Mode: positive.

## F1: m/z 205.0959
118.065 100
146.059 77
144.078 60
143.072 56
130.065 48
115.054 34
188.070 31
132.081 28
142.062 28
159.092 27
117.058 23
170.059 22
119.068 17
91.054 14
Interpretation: [M+H]+ of C11H12N2O2, probably Tryptophan, NC(Cc1c[nH]c2ccccc12)C(=O)O. Retention time: 1.0 min.
Ranked candidates for C11H12N2O2 [M+H]+: Tryptophan, NC(Cc1c[nH]c2ccccc12)C(=O)O: 0.71; something else: 0.29
Peak formulas, by exact mass: 91.054: C7H7+; 115.054: C9H7+ (C2H6N2O2 lost); 118.065: C8H8N+ (*c1c[nH]c2ccccc12); 130.065: C9H8N+ indolylmethyl (quinolinium); 132.081: C9H10N+ (*Cc1c[nH]c2ccccc12); 146.059: C9H8NO+ (C2H5NO lost); 159.092: C10H11N2+ tryptophan immonium; 170.059: C11H8NO+ (H2O + NH3 lost); 188.070: C11H10NO2+ (NH3 lost)

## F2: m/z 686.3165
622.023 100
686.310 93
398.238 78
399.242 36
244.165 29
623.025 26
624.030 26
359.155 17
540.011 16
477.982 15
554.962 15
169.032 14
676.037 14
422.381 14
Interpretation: Ion C29H48N7O10S+, likely [M+H]+ of C29H47N7O10S; structure open. A better scan would help confirm this. Retention time: 2.4 min.
Ranked candidates for C29H47N7O10S [M+H]+: CSCCC(NC(C)=O)C(=O)NC(CC(=O)O)C(=O)N1CCCC1C(=O)NCC(=O)N1CCCC1C(=O)NC(CCCCN)C(=O)O (in silico): 0.17; something else: 0.83
Peak formulas, by exact mass: 169.032: C8H9O2S+; 244.165: C11H22N3O3+; 686.310: C29H48N7O10S+ precursor

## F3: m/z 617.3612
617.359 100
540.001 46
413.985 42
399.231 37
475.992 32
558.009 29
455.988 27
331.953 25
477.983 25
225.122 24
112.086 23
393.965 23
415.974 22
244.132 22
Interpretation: Ion formula probably C26H49N8O9+. A better scan would help confirm this. Much of the strong signal is not assigned to this ion. Retention time: 3.2 min.

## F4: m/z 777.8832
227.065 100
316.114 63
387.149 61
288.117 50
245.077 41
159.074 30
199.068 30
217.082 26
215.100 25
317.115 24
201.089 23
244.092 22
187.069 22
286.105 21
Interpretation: No confident formula. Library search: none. Retention time: 3.9 min.

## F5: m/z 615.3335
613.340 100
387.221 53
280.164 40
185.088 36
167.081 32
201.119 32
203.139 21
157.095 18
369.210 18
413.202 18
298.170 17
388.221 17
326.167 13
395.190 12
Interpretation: Ion C27H47N6O10+, likely [M+H]+ of C27H46N6O10; structure open. Class: Polypeptides. Retention time: 4.0 min.
Peak formulas, by exact mass: 167.081: C8H11N2O2+; 203.139: C9H19N2O3+; 280.164: C14H22N3O3+; 298.170: C9H24N5O6+; 413.202: C18H29N4O7+

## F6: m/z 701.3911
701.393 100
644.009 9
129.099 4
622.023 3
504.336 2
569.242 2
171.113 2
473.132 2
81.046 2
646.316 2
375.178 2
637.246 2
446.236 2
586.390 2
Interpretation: Ion formula probably C30H62NaO16+. This ion alone may not settle the call. Retention time: 4.2 min.

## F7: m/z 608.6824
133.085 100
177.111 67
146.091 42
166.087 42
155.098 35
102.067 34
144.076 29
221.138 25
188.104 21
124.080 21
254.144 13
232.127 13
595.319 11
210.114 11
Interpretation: By mass alone: 144.076 C5H10N3O2+. No confident formula. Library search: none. Retention time: 5.6 min.

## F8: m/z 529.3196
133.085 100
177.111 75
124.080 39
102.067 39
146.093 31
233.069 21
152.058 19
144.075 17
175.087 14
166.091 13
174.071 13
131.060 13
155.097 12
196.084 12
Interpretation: Ion formula probably C24H49O12+. This ion alone may not settle the call. Retention time: 6.4 min.
Peak formulas, by exact mass: 133.085: C6H13O3+; 177.111: C8H17O4+

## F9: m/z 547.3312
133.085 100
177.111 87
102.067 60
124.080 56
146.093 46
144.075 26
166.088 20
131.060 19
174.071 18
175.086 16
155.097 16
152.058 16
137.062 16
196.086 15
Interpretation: Tentatively dodecaethylene glycol, OCCOCCOCCOCCOCCOCCOCCOCCOCCOCCOCCOCCO (C24H50O13, [M+H]+). Retention time: 6.4 min.
Ranked candidates for C24H50O13 [M+H]+: dodecaethylene glycol, OCCOCCOCCOCCOCCOCCOCCOCCOCCOCCOCCOCCO: 0.68; something else: 0.32
Peak formulas, by exact mass: 133.085: C6H13O3+; 177.111: C8H17O4+

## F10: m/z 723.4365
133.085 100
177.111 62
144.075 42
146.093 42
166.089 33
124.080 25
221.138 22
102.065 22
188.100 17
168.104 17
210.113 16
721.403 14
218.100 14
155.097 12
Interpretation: Likely HO-PEG16-OH, OCCOCCOCCOCCOCCOCCOCCOCCOCCOCCOCCOCCOCCOCCOCCOCCO or a close isomer (C32H66O17, [M+H]+). Retention time: 6.4 min.

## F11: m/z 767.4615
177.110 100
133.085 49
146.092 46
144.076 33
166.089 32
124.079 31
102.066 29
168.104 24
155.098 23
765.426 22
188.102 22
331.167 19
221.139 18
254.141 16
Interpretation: Ion formula probably C34H71O18+. Much of the strong signal is not assigned to this ion. Retention time: 6.5 min.

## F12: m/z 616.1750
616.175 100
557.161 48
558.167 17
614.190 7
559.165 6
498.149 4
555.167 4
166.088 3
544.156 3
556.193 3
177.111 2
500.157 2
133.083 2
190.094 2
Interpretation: Ranked ion formulas (unconfirmed): C30H29F3N3O6S+ 0.27. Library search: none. Retention time: 7.3 min.

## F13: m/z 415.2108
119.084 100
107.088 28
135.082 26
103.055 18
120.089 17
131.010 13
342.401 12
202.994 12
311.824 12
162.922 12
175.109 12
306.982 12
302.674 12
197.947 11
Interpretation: The ion is C24H31O6+. A better scan would help confirm this. Much of the strong signal is not assigned to this ion. Retention time: 7.8 min.

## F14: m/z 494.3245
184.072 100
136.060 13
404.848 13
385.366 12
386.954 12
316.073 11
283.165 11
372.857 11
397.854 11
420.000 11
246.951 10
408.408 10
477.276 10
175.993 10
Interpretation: A weak lead: LPC 16:1, C24H48NO7P, [M+H]+. Retention time: 8.1 min.
Peak formulas, by exact mass: 136.060: C4H10NO4+; 184.072: C5H15NO4P+; 283.165: C12H28O5P+

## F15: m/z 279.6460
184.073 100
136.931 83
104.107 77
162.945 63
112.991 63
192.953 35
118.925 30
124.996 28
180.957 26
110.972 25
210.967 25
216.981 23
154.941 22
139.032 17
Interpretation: No confident formula. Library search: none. Retention time: 8.5 min.

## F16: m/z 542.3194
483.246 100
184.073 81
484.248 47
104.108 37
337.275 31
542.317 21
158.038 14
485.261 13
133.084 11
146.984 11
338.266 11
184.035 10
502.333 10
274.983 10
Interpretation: A weak lead: LPC 18:2, C26H50NO7P, [M+Na]+. Retention time: 8.5 min.
Peak formulas, by exact mass: 146.984: C4H4O4P+; 337.275: C21H37O3+; 483.246: C23H41NaO7P+ (C3H9N lost); 485.261: C23H43NaO7P+ (C3H7N lost); 542.317: C26H50NNaO7P+ precursor

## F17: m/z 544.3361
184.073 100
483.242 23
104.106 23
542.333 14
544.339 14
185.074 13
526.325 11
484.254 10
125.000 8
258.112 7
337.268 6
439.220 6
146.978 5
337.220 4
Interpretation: A weak lead: LPC 20:4, C28H50NO7P, [M+H]+. Retention time: 8.5 min.
Peak formulas, by exact mass: 104.106: C5H14NO+; 125.000: C2H6O4P+; 184.073: C5H15NO4P+; 526.325: C28H49NO6P+ (H2O lost)

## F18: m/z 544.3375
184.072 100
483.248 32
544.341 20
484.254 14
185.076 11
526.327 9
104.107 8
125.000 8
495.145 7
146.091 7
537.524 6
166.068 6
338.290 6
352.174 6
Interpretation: Ion C28H51NO7P+, likely [M+H]+ of C28H50NO7P; structure open. Class: Glycerophospholipids. Retention time: 8.6 min.
Peak formulas, by exact mass: 104.107: C5H14NO+; 125.000: C2H6O4P+; 184.072: C5H15NO4P+; 526.327: C28H49NO6P+ (H2O lost); 544.341: C28H51NO7P+ precursor

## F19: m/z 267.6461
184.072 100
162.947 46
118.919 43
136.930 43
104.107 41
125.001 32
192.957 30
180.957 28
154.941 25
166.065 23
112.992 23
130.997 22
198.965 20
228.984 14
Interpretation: Likely inorganic or metal-containing ion. A better scan would help confirm this. Retention time: 8.7 min.

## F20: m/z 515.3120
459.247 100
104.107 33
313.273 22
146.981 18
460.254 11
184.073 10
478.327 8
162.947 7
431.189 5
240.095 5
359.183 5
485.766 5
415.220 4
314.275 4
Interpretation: Precursor loses C4H8 to 459.247. By mass alone: 104.107 C5H14NO+. Often a marker: 104.107 (choline); isomers are possible. No confident formula. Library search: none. Retention time: 8.7 min.

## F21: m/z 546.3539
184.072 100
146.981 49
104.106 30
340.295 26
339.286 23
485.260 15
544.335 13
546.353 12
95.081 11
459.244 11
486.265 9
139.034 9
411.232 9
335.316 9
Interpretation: A weak lead: LPC 20:3, C28H52NO7P, [M+H]+. Retention time: 8.8 min.
Peak formulas, by exact mass: 104.106: C5H14NO+; 184.072: C5H15NO4P+; 339.286: C21H39O3+; 546.353: C28H53NO7P+ precursor

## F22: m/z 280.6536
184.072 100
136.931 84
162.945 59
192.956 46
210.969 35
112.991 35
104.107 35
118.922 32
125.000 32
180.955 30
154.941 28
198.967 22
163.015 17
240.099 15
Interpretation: Likely inorganic or metal-containing ion. Retention time: 8.9 min.

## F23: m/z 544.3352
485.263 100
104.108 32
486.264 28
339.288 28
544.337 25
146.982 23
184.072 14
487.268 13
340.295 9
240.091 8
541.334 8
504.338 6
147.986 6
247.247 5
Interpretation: Ion C26H52NNaO7P+, likely [M+Na]+ of C26H52NO7P; structure open. Class: Glycerophospholipids. Retention time: 9.0 min.
Peak formulas, by exact mass: 104.108: C5H14NO+; 146.982: C2H5NaO4P+; 485.263: C23H43NaO7P+ (C3H9N lost); 544.337: C26H52NNaO7P+ precursor

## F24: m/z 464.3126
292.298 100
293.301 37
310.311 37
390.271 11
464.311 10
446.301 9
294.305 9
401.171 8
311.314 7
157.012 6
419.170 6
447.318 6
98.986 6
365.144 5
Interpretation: The ion is C23H47NO6P+. A better scan would help confirm this. Retention time: 9.1 min.
Peak formulas, by exact mass: 292.298: C20H38N+; 310.311: C20H40NO+; 446.301: C23H45NO5P+ (H2O lost); 464.311: C23H47NO6P+ precursor

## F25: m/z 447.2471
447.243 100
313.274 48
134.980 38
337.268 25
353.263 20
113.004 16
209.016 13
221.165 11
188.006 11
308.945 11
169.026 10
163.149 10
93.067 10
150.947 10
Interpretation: The ion is C20H41NaO7P+. A better scan would help confirm this. Retention time: 9.4 min.

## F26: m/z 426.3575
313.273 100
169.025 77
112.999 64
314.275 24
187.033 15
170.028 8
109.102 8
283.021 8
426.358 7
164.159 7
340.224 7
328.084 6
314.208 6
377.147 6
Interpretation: The ion is C25H48NO4+. A better scan would help confirm this. Much of the strong signal is not assigned to this ion. Retention time: 9.5 min.

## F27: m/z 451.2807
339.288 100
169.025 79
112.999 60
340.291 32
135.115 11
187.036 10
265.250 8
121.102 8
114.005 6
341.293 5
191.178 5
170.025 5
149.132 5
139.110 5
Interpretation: [M+H]+ of C22H43O7P; a weak lead is CCCCCCCCC=CCCCCCCCC(=O)OCC(O)COP(=O)(O)OC or something close to it. Class: Glycerophospholipids. Retention time: 9.7 min.
Ranked candidates for C22H43O7P [M+H]+: CCCCCCCCC=CCCCCCCCC(=O)OCC(O)COP(=O)(O)OC: 0.52; CCCCCCCCC=CCCCCCCCC(=O)OC(CO)COP(=O)(O)OC: 0.08; something else: 0.40
Peak formulas, by exact mass: 112.999: CH6O4P+; 149.132: C11H17+; 169.025: C4H10O5P+; 187.036: C4H12O6P+; 191.178: C14H23+; 265.250: C18H33O+; 339.288: C21H39O3+

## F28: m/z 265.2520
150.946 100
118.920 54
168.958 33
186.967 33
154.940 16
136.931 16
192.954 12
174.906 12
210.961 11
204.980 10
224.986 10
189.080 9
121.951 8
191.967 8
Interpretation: Ion formula probably C18H33O+. A better scan would help confirm this. Much of the strong signal is not assigned to this ion. Retention time: 9.7 min.

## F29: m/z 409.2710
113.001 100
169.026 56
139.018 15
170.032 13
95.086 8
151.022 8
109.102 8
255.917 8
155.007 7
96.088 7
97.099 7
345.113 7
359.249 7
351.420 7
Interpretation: By mass alone: 109.102 C8H13+, 95.086 C7H11+. No confident formula. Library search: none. Retention time: 9.9 min.

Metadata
Source: Homo sapiens
Acquired on: maXis
Preparation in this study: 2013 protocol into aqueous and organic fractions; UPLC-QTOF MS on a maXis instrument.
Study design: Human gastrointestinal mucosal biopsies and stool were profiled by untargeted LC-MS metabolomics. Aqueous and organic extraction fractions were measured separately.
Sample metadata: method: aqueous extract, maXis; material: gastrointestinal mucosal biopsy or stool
Project: Human dataset
Tags: Human, Gastrointestinal tract
